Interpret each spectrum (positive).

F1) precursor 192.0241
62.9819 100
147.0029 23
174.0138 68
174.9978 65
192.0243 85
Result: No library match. No formula scored well. Precursor loses NH3 to 174.9978, H2O to 174.0138, CH3NO to 147.0029, C5H7NO3 to 62.9819. Observed at 17.6 min.

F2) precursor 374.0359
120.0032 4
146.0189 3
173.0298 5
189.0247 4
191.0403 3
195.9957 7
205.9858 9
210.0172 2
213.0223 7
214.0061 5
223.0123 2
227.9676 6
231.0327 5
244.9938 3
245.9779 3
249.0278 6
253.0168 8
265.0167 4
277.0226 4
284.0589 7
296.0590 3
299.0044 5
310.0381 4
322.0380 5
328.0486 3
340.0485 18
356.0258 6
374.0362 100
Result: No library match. No formula scored well. Precursor loses H2O to 356.0258, H2S to 340.0485, C2H5NO2 to 299.0044, C5H7NO3 to 244.9938. Observed at 17.6 min.

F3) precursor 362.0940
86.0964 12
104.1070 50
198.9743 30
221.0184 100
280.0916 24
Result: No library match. No formula scored well. Fragments with one fitting formula: 104.1070 C5H14NO+, 86.0964 C5H12N+. Commonly read as 104.1070 (choline), though other structures fit. Observed at 17.7 min.

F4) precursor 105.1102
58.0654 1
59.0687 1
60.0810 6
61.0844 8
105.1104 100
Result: Ion formula C5H14NO+; adduct and structure open. The selected precursor is its M+1 isotope peak. The spectrum may be mixed. Observed at 17.8 min.

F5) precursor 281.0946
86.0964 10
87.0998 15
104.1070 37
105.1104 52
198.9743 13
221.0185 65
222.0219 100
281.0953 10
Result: Ion formula C8H20NNaO6P+; adduct and structure open. The selected precursor is its M+1 isotope peak. Observed at 17.8 min.

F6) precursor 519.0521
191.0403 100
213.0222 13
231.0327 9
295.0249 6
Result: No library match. Tentative formulas, best first: C11H24N2O17PS+ (score 0.39, explains 100%). Observed at 17.8 min.

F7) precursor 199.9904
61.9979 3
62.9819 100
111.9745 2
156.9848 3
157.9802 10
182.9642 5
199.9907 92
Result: Likely inorganic or metal-containing ion. Estimated probability 0.80. Observed at 17.9 min.

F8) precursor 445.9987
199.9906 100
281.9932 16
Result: Reads as salt cluster ion (C10H12NO8F3Na5+). Estimated probability 0.75. Observed at 17.9 min.

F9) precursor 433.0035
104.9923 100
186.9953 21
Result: Reads as salt cluster ion (C10H15O10Na6+). Estimated probability 0.87. Observed at 18.0 min.

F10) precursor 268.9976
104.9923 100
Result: Reads as salt cluster ion (C6H9O6Na4+). Estimated probability 0.97. Observed at 18.0 min.

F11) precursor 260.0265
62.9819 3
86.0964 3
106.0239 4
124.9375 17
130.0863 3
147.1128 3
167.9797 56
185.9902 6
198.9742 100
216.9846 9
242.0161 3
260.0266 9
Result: Likely inorganic or metal-containing ion. Estimated probability 0.80. Observed at 18.1 min.

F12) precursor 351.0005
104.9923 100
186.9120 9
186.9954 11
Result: Reads as salt cluster ion (C8H12O8Na5+). Estimated probability 0.80. Observed at 18.1 min.

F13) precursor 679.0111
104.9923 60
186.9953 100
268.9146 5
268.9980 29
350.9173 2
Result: Reads as salt cluster ion (C16H24O16Na9+). Estimated probability 0.62. Observed at 18.2 min.

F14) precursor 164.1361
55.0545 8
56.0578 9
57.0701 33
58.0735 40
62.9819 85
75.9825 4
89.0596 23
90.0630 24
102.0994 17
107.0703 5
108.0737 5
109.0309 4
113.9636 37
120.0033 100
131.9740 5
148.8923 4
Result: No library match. No formula scored well. Observed at 18.3 min.

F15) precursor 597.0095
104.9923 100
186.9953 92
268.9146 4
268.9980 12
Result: Reads as salt cluster ion (C14H21O14Na8+). Estimated probability 0.92. Observed at 18.3 min.

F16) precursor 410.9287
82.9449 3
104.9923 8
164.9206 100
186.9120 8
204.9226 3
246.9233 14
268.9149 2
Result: Likely inorganic or metal-containing ion. Estimated probability 0.80. Observed at 18.4 min.

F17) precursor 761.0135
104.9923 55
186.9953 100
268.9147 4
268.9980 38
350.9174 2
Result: Reads as salt cluster ion (C18H27O18Na10+). Estimated probability 0.85. Observed at 18.8 min.

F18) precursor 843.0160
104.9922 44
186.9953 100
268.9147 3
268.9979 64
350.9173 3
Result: Reads as salt cluster ion (C20H30O20Na11+). Estimated probability 0.66. Observed at 18.8 min.

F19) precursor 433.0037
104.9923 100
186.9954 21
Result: Reads as salt cluster ion (C10H15O10Na6+). Estimated probability 0.87. Observed at 18.8 min.

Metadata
Organism or sample type: Mus musculus
MS platform: Thermo Exactive Plus Orbitrap
Sample: treatment: medium control (no LPS, complete medium); material: bone marrow-derived macrophages; method: HILIC, positive mode; genotype: wild type; time: 9 h; chromatography: HILIC; XBridge BEH Amide (150 x 2.1mm, 2.5um)
Study: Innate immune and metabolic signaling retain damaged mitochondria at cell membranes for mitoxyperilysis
